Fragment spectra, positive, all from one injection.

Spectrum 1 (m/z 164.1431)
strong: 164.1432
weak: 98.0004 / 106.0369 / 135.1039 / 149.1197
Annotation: Ion C11H18N+, likely [M+H]+ of C11H17N; structure open. RT = 8.5 min Collision energy 40.
Peak formulas, by exact mass: 164.1432: precursor; 149.1197: C10H15N+•; 135.1039: C9H13N+•

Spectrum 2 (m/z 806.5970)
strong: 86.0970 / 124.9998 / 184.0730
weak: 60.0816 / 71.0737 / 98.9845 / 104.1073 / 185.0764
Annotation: Best ion formula, uncertain: C47H83NO7P+. The spectrum may be mixed. RT = 8.2 min Collision energy 40.

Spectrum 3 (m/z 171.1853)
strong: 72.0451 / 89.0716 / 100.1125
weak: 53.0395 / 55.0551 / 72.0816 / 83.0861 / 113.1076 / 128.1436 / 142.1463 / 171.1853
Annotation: Ion C10H23N2+, likely [M+H]+ of C10H22N2; structure open. RT = 8.3 min Collision energy 40.
Peak formulas, by exact mass: 171.1853: precursor; 128.1436: C8H18N+; 100.1125: C6H14N+; 83.0861: C6H11+; 72.0816: C4H10N+; 55.0551: C4H7+

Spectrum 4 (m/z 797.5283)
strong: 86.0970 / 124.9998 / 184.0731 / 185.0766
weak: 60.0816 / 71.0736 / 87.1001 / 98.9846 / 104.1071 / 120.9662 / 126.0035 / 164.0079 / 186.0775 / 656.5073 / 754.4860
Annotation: Low-mass fragments fit 86.0970 C5H12N+, 60.0816 C3H10N+. No formula scored well. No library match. The spectrum may be mixed. RT = 8.1 min Collision energy 40.

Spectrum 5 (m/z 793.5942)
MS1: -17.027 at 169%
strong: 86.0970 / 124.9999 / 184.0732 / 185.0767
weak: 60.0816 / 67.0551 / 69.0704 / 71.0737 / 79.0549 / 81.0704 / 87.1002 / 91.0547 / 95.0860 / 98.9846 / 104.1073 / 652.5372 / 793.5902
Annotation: Low-mass fragments fit 86.0970 C5H12N+, 60.0816 C3H10N+. No formula scored well. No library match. RT = 8.3 min Collision energy 40.

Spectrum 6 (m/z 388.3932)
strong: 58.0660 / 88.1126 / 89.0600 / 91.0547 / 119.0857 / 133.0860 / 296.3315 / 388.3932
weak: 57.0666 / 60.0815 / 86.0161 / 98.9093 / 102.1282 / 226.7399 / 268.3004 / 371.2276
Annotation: [M]+ of C27H50N; probably N-Benzyldimethylstearyl ammonium, CCCCCCCCCCCCCCCCCC[N+](C)(C)Cc1ccccc1 or a near isomer. Class: Benzene and substituted derivatives. The spectrum may be mixed. RT = 8.2 min Collision energy 40.
Structure candidates for C27H50N [M]+, most likely first: N-Benzyldimethylstearyl ammonium, CCCCCCCCCCCCCCCCCC[N+](C)(C)Cc1ccccc1: 80%; hexadecyl-dimethyl-(1-phenylpropan-2-yl)azanium, CCCCCCCCCCCCCCCC[N+](C)(C)C(C)Cc1ccccc1: 12%; other: 8%
Peak formulas, by exact mass: 388.3932: precursor; 296.3315: C20H42N+; 268.3004: C18H38N+; 119.0857: C9H11+; 102.1282: C6H16N+; 91.0547: C7H7+; 88.1126: C5H14N+; 60.0815: C3H10N+; 58.0660: C3H8N+

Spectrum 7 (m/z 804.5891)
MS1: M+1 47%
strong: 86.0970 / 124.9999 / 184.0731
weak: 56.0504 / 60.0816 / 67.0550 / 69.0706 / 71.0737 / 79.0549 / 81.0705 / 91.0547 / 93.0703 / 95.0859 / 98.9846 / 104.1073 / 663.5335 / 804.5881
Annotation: Best ion formula, uncertain: C47H83NO7P+. RT = 8.0 min Collision energy 40.
Peak formulas, by exact mass: 804.5881: precursor; 184.0731: C5H15NO4P+; 124.9999: C2H6O4P+; 98.9846: H4O4P+; 86.0970: C5H12N+; 60.0816: C3H10N+

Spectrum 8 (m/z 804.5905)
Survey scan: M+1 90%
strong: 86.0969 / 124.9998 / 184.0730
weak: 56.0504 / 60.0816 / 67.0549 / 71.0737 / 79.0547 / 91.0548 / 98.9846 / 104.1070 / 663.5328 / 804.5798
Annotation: Best ion formula, uncertain: C47H83NO7P+. RT = 8.5 min Collision energy 40.
Peak formulas, by exact mass: 184.0730: C5H15NO4P+; 124.9998: C2H6O4P+; 98.9846: H4O4P+; 86.0969: C5H12N+; 60.0816: C3H10N+

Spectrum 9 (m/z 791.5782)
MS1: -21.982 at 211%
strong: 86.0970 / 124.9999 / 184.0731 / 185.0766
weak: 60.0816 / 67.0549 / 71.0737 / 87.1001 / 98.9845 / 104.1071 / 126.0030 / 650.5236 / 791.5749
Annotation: Probably PC O-38:7, C46H80NO7P, as [M+H]+. The selected precursor is its M+1 isotope peak. RT = 8.1 min Collision energy 40.

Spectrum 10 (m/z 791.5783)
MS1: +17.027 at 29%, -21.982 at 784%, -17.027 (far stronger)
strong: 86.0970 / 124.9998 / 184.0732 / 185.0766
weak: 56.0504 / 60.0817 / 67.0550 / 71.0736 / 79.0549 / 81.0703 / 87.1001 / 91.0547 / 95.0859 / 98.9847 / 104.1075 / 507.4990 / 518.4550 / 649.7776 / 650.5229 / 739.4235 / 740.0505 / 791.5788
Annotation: Probably PC O-38:7, C46H80NO7P, as [M+H]+. The selected precursor is its M+1 isotope peak. RT = 8.3 min Collision energy 40.

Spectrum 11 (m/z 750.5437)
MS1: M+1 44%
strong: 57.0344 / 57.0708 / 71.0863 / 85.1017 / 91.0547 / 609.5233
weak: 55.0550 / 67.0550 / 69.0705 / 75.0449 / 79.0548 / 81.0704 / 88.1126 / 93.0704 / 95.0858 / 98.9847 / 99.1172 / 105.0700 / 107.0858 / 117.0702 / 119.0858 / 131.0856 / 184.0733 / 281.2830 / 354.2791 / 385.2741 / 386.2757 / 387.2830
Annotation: The ion is C43H77NO7P+. Class: Glycerophospholipids. RT = 8.1 min Collision energy 40.
Peak formulas, by exact mass: 184.0733: C5H15NO4P+; 117.0702: C9H9+; 105.0700: C8H9+; 95.0858: C7H11+; 93.0704: C7H9+; 91.0547: C7H7+; 85.1017: C6H13+; 81.0704: C6H9+; 79.0548: C6H7+; 71.0863: C5H11+; 67.0550: C5H7+; 57.0708: C4H9+; 57.0344: C3H5O+

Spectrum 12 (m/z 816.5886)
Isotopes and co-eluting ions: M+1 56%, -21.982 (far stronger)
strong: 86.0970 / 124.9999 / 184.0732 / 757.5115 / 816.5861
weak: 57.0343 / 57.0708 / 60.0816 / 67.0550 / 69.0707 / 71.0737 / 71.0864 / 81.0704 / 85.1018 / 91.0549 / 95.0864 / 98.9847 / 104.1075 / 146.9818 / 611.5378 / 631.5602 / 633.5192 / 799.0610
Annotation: Best ion formula, uncertain: C46H84NNaO7P+. Class: Glycerophospholipids. RT = 8.2 min Collision energy 40.
Peak formulas, by exact mass: 816.5861: precursor; 146.9818: C2H5NaO4P+; 86.0970: C5H12N+; 71.0864: C5H11+; 60.0816: C3H10N+; 57.0708: C4H9+

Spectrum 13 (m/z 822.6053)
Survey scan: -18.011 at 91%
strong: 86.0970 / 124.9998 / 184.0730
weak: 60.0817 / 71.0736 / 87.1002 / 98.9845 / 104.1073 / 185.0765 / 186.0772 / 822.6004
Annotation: Low-mass fragments fit 86.0970 C5H12N+, 60.0817 C3H10N+. No formula scored well. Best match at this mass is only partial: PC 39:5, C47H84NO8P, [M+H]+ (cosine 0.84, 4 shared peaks). RT = 8.4 min Collision energy 40.

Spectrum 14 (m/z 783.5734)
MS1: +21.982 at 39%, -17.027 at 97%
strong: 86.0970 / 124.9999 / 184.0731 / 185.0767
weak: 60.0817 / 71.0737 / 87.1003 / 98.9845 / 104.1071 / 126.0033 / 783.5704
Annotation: Best ion formula, uncertain: C42H82NNaO8P+. The selected precursor is its M+1 isotope peak. RT = 8.0 min Collision energy 40.

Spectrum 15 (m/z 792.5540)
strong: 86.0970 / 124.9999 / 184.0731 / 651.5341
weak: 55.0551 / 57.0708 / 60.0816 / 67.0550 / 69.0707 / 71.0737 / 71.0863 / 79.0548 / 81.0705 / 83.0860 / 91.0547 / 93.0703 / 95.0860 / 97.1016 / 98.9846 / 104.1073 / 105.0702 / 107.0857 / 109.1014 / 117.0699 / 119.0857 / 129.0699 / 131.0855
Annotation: Best ion formula, uncertain: C45H79NO8P+. Class: Glycerophospholipids. The spectrum may be mixed. RT = 8.6 min Collision energy 40.
Peak formulas, by exact mass: 184.0731: C5H15NO4P+; 124.9999: C2H6O4P+; 98.9846: H4O4P+; 95.0860: C7H11+; 91.0547: C7H7+; 86.0970: C5H12N+; 81.0705: C6H9+; 79.0548: C6H7+; 67.0550: C5H7+; 60.0816: C3H10N+

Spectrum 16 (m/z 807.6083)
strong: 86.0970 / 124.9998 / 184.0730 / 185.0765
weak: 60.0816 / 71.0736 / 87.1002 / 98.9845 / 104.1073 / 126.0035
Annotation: Best ion formula, uncertain: C47H85NO7P+. The spectrum may be mixed. RT = 8.6 min Collision energy 40.

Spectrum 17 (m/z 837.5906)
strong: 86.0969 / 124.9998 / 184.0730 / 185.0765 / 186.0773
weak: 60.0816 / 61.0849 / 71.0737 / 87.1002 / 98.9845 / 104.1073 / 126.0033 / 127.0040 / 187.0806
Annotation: Low-mass fragments fit 86.0969 C5H12N+, 60.0816 C3H10N+. No formula scored well. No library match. The spectrum may be mixed. RT = 8.6 min Collision energy 40.

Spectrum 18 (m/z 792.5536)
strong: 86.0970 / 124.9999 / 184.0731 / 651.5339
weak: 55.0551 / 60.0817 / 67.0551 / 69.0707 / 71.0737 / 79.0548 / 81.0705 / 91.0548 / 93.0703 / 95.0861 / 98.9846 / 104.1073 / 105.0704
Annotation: The ion is C45H79NO8P+. Class: Glycerophospholipids. This scan alone may not settle the call. The spectrum may be mixed. RT = 8.3 min Collision energy 40.
Peak formulas, by exact mass: 184.0731: C5H15NO4P+; 124.9999: C2H6O4P+; 98.9846: H4O4P+; 86.0970: C5H12N+; 60.0817: C3H10N+

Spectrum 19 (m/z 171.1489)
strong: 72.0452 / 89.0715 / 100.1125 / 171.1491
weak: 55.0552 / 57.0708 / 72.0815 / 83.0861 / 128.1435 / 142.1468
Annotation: Ion C9H19N2O+, likely [M+H]+ of C9H18N2O; structure open. The spectrum may be mixed. RT = 8.3 min Collision energy 40.
Peak formulas, by exact mass: 171.1491: precursor; 128.1435: C8H18N+; 100.1125: C6H14N+; 89.0715: C3H9N2O+; 83.0861: C6H11+; 72.0815: C4H10N+; 72.0452: C3H6NO+; 55.0552: C4H7+

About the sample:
Source: Mus musculus
Instrument: Thermo Q Exactive Plus Orbitrap
Study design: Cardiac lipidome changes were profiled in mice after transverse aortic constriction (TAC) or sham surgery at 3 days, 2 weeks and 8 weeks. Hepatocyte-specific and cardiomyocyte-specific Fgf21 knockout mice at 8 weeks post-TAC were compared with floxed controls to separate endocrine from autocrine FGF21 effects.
Time: 3 days post-surgery
Treatment: sham surgery (control)
Genotype: Fgf21 floxed control (wild type)
Method: positive ion mode, reversed phase C18
Material: heart
Title: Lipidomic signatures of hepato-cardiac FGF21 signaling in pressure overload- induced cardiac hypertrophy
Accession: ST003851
